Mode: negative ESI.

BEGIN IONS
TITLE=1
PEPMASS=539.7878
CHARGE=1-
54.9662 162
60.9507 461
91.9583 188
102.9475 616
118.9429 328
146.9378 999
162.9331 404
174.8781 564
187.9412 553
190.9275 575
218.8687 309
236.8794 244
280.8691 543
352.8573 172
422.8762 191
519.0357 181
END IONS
Likely inorganic or metal-containing ion. Observed at 1018 s.

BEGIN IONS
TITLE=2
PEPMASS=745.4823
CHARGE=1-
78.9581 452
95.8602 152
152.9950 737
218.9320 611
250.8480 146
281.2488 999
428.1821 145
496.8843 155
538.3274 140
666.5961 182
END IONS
Ion formula probably C43H70O8P-. Observed at 1026 s.

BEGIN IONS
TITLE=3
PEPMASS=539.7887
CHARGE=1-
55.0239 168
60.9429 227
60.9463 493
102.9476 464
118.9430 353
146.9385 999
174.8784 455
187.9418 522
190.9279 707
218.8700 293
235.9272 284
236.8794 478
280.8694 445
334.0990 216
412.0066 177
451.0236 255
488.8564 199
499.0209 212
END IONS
Likely inorganic or metal-containing ion. Observed at 1029 s.

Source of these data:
Source: Danio rerio
Acquired on: Thermo Q Exactive HF-X Orbitrap
Time: 4 weeks
Material: muscle
Genotype: tango2 mutant
Method: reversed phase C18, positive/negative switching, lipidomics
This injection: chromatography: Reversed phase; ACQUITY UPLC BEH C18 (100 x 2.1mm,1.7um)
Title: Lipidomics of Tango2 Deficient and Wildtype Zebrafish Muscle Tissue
